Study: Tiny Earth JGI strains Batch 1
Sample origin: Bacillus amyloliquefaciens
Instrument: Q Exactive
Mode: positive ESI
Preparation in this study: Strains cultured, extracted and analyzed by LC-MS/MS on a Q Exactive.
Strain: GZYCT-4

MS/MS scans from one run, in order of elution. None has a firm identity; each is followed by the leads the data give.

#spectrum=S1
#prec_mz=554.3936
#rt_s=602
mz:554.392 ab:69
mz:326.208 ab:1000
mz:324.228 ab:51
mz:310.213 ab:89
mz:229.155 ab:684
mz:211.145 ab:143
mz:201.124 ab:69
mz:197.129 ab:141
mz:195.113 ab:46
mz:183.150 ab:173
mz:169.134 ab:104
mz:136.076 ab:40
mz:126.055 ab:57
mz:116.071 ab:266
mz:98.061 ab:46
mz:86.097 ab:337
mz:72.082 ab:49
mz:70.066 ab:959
Best ion formula, uncertain: C28H52N5O6+. This ion alone may not settle the call.
Annotated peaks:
  554.392 = C28H52N5O6+ (precursor)
  326.208 = C16H28N3O4+
  324.228 = C17H30N3O3+
  310.213 = C16H28N3O3+
  229.155 = C11H21N2O3+
  211.145 = C11H19N2O2+
  201.124 = C9H17N2O3+
  197.129 = C10H17N2O2+
  195.113 = C10H15N2O2+
  183.150 = C10H19N2O+
  169.134 = C9H17N2O+
  126.055 = C6H8NO2+
  116.071 = C5H10NO2+
  98.061 = C5H8NO+
  86.097 = C5H12N+
  72.082 = C4H10N+
  70.066 = C4H8N+

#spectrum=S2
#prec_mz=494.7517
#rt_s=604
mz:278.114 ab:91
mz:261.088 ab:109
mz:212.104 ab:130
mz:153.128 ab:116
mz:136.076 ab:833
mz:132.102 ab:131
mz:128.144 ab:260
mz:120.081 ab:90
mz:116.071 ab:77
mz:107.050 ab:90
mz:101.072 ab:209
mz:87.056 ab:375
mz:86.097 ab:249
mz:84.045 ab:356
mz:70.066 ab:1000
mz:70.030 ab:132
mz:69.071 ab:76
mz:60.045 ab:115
By mass alone: 153.128 C10H17O+, 136.076 C8H10NO+, 132.102 C6H14NO2+, 128.144 C8H18N+, 120.081 C8H10N+, 116.071 C5H10NO2+, 107.050 C7H7O+, 101.072 C4H9N2O+, 87.056 C3H7N2O+, 86.097 C5H12N+, 84.045 C4H6NO+, 69.071 C5H9+.

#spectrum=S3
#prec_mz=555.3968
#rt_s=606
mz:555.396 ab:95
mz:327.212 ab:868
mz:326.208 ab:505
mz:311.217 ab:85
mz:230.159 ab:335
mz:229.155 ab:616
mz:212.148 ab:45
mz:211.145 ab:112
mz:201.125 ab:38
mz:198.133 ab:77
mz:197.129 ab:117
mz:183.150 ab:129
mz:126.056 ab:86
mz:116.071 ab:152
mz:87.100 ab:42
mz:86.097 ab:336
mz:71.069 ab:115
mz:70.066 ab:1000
By mass alone: 126.056 C6H8NO2+, 116.071 C5H10NO2+, 86.097 C5H12N+.

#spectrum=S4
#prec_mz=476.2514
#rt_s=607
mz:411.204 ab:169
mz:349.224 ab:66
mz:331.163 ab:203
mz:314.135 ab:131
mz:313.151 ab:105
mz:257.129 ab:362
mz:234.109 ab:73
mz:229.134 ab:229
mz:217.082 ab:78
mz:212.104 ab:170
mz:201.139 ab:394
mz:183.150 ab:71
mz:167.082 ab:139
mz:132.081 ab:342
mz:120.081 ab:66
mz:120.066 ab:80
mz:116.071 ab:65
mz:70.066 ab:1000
Best ion formula, uncertain: C23H34N5O6+.
Annotated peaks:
  411.204 = C22H27N4O4+ (CH7NO2 lost)
  349.224 = C18H29N4O3+ (C5H5NO3 lost)
  331.163 = C13H23N4O6+ (C10H11N lost)
  314.135 = C13H20N3O6+ (C10H14N2 lost)
  313.151 = C13H21N4O5+ (C10H13NO lost)
  257.129 = C15H17N2O2+
  234.109 = C8H16N3O5+
  229.134 = C14H17N2O+
  217.082 = C8H13N2O5+
  212.104 = C9H14N3O3+
  201.139 = C13H17N2+
  183.150 = C10H19N2O+
  167.082 = C8H11N2O2+
  132.081 = C9H10N+
  120.081 = C8H10N+
  120.066 = C4H10NO3+
  116.071 = C5H10NO2+
  70.066 = C4H8N+

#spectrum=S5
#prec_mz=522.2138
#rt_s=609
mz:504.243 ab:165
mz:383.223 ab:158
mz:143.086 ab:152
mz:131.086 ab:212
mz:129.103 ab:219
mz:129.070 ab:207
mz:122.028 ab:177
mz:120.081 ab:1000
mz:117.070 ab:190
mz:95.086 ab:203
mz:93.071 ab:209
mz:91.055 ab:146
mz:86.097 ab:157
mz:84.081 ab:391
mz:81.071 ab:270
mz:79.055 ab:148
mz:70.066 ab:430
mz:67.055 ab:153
By mass alone: 143.086 C11H11+, 131.086 C10H11+, 129.103 C6H13N2O+, 129.070 C10H9+, 120.081 C8H10N+, 117.070 C9H9+, 95.086 C7H11+, 93.071 C7H9+, 91.055 C7H7+, 86.097 C5H12N+, 84.081 C5H10N+, 81.071 C6H9+, 79.055 C6H7+.

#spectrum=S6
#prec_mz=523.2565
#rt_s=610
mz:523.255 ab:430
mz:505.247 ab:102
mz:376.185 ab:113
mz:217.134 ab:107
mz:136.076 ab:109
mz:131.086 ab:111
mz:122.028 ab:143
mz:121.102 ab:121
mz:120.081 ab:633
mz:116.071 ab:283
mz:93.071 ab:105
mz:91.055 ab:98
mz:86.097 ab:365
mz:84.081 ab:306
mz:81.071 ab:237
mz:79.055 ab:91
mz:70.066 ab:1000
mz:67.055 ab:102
Best ion formula, uncertain: C28H35N4O6+.
Annotated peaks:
  523.255 = C28H35N4O6+ (precursor)
  505.247 = C28H33N4O5+ (H2O lost)
  217.134 = C13H17N2O+
  136.076 = C8H10NO+
  131.086 = C10H11+
  121.102 = C9H13+
  120.081 = C8H10N+
  116.071 = C5H10NO2+
  93.071 = C7H9+
  91.055 = C7H7+
  86.097 = C5H12N+
  84.081 = C5H10N+
  81.071 = C6H9+
  79.055 = C6H7+
  70.066 = C4H8N+
  67.055 = C5H7+

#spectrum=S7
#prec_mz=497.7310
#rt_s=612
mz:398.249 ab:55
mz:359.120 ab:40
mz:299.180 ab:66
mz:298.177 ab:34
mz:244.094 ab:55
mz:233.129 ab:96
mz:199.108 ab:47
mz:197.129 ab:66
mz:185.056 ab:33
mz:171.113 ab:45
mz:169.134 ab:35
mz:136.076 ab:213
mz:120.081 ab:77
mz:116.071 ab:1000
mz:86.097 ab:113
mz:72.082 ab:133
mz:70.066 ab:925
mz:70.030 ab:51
By mass alone: 136.076 C8H10NO+, 120.081 C8H10N+, 116.071 C5H10NO2+, 86.097 C5H12N+.

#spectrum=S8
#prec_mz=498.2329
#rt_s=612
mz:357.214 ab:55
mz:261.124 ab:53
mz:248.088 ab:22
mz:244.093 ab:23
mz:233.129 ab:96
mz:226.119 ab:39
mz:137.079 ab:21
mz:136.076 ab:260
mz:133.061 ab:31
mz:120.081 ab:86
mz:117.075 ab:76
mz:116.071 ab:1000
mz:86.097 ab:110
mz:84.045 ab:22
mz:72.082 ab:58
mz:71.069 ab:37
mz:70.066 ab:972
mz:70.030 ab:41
By mass alone: 136.076 C8H10NO+, 120.081 C8H10N+, 116.071 C5H10NO2+, 86.097 C5H12N+.

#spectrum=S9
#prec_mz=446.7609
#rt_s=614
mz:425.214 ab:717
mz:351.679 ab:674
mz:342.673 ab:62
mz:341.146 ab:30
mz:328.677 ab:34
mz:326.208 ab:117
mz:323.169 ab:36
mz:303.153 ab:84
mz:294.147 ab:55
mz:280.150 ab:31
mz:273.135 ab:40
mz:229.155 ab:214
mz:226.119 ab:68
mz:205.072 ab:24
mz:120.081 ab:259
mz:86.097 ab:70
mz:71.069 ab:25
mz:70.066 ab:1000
By mass alone: 120.081 C8H10N+, 86.097 C5H12N+.

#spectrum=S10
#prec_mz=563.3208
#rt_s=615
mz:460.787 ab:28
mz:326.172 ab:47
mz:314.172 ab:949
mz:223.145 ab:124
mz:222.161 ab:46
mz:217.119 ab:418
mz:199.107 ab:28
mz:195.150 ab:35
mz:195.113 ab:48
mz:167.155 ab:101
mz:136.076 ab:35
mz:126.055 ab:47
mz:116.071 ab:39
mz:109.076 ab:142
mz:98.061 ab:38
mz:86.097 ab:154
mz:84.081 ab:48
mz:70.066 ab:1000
By mass alone: 167.155 C10H19N2+, 109.076 C6H9N2+, 86.097 C5H12N+.

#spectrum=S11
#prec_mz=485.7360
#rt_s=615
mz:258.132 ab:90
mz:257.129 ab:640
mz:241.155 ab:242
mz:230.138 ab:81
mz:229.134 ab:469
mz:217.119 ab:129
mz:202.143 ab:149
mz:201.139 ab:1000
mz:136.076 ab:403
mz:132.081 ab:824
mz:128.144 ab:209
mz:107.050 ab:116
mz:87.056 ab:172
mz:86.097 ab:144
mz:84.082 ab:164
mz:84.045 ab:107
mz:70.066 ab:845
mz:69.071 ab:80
By mass alone: 136.076 C8H10NO+, 132.081 C9H10N+, 128.144 C8H18N+, 107.050 C7H7O+, 87.056 C3H7N2O+, 86.097 C5H12N+, 84.082 C5H10N+, 84.045 C4H6NO+.

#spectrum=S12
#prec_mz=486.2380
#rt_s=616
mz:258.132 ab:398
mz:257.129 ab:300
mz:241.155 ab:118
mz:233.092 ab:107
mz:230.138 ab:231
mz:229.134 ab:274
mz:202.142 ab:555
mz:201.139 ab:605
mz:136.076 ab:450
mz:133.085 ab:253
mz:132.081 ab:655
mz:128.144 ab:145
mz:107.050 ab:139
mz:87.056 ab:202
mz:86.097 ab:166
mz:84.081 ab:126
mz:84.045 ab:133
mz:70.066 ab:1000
By mass alone: 136.076 C8H10NO+, 132.081 C9H10N+, 128.144 C8H18N+, 107.050 C7H7O+, 87.056 C3H7N2O+, 86.097 C5H12N+, 84.081 C5H10N+, 84.045 C4H6NO+.

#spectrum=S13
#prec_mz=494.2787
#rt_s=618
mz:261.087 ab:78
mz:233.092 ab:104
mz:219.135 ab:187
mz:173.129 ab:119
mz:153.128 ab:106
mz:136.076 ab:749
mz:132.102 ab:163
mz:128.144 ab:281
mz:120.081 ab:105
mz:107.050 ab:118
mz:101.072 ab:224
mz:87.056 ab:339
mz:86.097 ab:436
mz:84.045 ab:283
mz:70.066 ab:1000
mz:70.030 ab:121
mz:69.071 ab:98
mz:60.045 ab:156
By mass alone: 173.129 C8H17N2O2+, 153.128 C10H17O+, 136.076 C8H10NO+, 132.102 C6H14NO2+, 128.144 C8H18N+, 120.081 C8H10N+, 107.050 C7H7O+, 101.072 C4H9N2O+, 87.056 C3H7N2O+, 86.097 C5H12N+, 84.045 C4H6NO+.

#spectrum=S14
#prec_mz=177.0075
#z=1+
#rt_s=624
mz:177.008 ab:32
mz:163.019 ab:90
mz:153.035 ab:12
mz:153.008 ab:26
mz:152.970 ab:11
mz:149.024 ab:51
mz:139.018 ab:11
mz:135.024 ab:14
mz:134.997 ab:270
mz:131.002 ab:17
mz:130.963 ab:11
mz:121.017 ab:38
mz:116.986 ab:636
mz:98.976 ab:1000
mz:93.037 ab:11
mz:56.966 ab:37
Reads as calcium adduct ion (CaC4H9O5+).

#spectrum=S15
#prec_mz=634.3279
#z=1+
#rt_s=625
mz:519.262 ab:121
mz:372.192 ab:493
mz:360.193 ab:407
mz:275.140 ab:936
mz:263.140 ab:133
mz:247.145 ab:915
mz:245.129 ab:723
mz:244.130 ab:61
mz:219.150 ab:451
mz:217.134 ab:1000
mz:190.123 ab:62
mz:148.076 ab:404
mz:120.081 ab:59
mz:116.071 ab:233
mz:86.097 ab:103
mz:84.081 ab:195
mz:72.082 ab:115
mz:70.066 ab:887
By mass alone: 120.081 C8H10N+, 116.071 C5H10NO2+, 86.097 C5H12N+, 84.081 C5H10N+, 72.082 C4H10N+.

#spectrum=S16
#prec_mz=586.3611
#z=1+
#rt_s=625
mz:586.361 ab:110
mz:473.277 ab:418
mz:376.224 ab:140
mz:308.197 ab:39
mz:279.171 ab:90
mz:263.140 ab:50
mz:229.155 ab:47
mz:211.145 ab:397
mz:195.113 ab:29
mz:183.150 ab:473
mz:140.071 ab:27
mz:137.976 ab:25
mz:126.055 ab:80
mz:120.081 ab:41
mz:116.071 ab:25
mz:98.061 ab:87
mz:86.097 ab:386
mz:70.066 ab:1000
[M+H]+ of C31H47N5O6; a weak lead is CC(C)CC(N)C(=O)NC(CC(C)C)C(=O)N1CCCC1C(=O)N1CCCC1C(=O)NC(Cc1ccccc1)C(=O)O or something close to it. Class: Polypeptides.
Annotated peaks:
  586.361 = C31H48N5O6+ (precursor)
  473.277 = C25H37N4O5+ (C6H11NO lost)
  376.224 = C20H30N3O4+
  279.171 = C15H23N2O3+
  263.140 = C14H19N2O3+
  229.155 = C11H21N2O3+
  211.145 = C11H19N2O2+
  183.150 = C10H19N2O+
  126.055 = C6H8NO2+
  120.081 = C8H10N+
  98.061 = C5H8NO+
  86.097 = C5H12N+
  70.066 = C4H8N+

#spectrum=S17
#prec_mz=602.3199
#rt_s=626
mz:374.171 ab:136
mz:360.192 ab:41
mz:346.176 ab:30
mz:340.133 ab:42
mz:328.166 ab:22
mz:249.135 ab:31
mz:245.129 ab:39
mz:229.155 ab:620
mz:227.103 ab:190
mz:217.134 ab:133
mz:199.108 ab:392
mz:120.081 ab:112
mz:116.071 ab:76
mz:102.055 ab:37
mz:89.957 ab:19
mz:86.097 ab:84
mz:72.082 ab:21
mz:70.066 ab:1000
By mass alone: 120.081 C8H10N+, 116.071 C5H10NO2+, 86.097 C5H12N+.

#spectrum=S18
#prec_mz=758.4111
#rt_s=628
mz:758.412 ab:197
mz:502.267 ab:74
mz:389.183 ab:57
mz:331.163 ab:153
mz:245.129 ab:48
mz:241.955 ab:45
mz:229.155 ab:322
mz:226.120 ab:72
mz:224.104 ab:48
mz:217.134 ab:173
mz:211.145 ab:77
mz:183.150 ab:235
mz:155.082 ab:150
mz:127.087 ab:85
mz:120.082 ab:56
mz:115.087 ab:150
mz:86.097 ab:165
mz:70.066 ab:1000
Likely formula C37H55N7O10 ([M+H]+, ion C37H56N7O10+). This scan alone may not settle the call.
Annotated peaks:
  758.412 = C37H56N7O10+ (precursor)
  331.163 = C13H23N4O6+
  245.129 = C14H17N2O2+
  229.155 = C11H21N2O3+
  226.120 = C10H16N3O3+
  224.104 = C10H14N3O3+
  217.134 = C13H17N2O+
  211.145 = C11H19N2O2+
  183.150 = C10H19N2O+
  155.082 = C7H11N2O2+
  127.087 = C6H11N2O+
  120.082 = C8H10N+
  115.087 = C5H11N2O+
  86.097 = C5H12N+
  70.066 = C4H8N+

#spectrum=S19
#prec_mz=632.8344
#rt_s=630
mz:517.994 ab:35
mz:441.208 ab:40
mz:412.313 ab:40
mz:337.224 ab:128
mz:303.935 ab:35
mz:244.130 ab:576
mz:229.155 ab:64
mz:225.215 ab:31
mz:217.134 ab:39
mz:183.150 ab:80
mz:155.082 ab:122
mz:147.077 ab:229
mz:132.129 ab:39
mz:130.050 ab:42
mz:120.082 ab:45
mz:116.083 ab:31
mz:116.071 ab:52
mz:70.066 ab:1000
By mass alone: 155.082 C7H11N2O2+, 147.077 C5H11N2O3+, 116.071 C5H10NO2+.

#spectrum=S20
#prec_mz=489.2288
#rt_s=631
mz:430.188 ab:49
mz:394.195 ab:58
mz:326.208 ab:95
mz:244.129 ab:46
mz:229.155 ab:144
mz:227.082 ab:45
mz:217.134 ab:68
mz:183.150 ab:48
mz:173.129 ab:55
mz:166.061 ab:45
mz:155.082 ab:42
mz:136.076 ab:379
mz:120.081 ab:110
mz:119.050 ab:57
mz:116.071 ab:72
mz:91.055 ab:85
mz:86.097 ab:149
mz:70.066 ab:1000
By mass alone: 173.129 C8H17N2O2+, 136.076 C8H10NO+, 120.081 C8H10N+, 116.071 C5H10NO2+, 91.055 C7H7+, 86.097 C5H12N+.

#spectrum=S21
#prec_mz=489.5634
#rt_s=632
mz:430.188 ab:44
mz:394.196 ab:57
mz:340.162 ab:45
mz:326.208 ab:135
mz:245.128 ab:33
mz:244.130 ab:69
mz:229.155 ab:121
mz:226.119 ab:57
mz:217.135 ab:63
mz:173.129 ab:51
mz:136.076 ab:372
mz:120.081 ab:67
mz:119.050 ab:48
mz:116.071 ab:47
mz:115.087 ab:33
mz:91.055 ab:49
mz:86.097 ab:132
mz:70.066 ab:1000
By mass alone: 173.129 C8H17N2O2+, 136.076 C8H10NO+, 120.081 C8H10N+, 86.097 C5H12N+.

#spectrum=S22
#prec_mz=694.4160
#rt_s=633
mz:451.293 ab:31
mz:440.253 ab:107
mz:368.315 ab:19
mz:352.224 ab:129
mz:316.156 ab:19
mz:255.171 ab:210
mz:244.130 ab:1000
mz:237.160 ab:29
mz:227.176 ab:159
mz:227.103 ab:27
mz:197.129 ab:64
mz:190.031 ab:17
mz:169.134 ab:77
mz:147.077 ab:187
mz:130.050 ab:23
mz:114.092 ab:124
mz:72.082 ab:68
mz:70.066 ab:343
Best ion formula, uncertain: C33H56N7O9+.
Annotated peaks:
  440.253 = C20H34N5O6+
  352.224 = C18H30N3O4+
  255.171 = C13H23N2O3+
  244.130 = C10H18N3O4+
  227.176 = C12H23N2O2+
  197.129 = C10H17N2O2+
  169.134 = C9H17N2O+
  147.077 = C5H11N2O3+
  114.092 = C6H12NO+
  72.082 = C4H10N+
  70.066 = C4H8N+

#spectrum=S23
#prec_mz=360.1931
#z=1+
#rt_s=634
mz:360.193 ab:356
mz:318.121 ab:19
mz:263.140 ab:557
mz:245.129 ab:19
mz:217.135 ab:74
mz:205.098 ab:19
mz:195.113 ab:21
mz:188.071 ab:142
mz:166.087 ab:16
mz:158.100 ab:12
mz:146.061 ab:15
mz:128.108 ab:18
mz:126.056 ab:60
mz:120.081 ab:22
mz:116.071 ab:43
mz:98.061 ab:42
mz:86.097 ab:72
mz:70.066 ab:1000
[M+H]+ of C19H25N3O4; a weak lead is Pro-Pro-Phe, O=C(O)C(Cc1ccccc1)NC(=O)C1CCCN1C(=O)C1CCCN1 or something close to it. Class: Polypeptides.
Ranked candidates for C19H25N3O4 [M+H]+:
  Pro-Pro-Phe, O=C(O)C(Cc1ccccc1)NC(=O)C1CCCN1C(=O)C1CCCN1 0.42
  other 0.58
Annotated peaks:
  360.193 = C19H26N3O4+ (precursor)
  263.140 = C14H19N2O3+ (C5H7NO lost)
  217.135 = C13H17N2O+ (C6H9NO3 lost)
  188.071 = C11H10NO2+ (C8H16N2O2 lost)
  126.056 = C6H8NO2+
  116.071 = C5H10NO2+
  98.061 = C5H8NO+
  86.097 = C5H12N+
  70.066 = C4H8N+

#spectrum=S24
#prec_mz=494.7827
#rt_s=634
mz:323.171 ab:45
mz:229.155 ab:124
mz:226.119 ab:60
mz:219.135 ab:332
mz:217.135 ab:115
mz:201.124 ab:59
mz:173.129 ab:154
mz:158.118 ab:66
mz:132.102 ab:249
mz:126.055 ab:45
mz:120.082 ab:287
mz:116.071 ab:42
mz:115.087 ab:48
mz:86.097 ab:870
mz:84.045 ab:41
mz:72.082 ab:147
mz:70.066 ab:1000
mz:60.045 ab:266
By mass alone: 173.129 C8H17N2O2+, 158.118 C8H16NO2+, 132.102 C6H14NO2+, 120.082 C8H10N+, 86.097 C5H12N+.

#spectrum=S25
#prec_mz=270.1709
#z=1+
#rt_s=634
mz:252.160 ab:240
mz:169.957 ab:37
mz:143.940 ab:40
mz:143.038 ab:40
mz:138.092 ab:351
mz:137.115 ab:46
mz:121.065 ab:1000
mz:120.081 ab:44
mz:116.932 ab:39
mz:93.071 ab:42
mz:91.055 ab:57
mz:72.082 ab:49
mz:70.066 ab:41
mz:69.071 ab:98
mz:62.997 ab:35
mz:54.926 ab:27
Likely formula C14H23NO4 ([M+H]+, ion C14H24NO4+).
Annotated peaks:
  252.160 = C14H22NO3+ (H2O lost)
  138.092 = C8H12NO+ (C6H12O3 lost)
  121.065 = C8H9O+ (C6H15NO3 lost)
  120.081 = C8H10N+ (C6H14O4 lost)
  93.071 = C7H9+ (C7H15NO4 lost)
  91.055 = C7H7+ (C7H17NO4 lost)
  72.082 = C4H10N+ (C10H14O4 lost)
  70.066 = C4H8N+
  69.071 = C5H9+
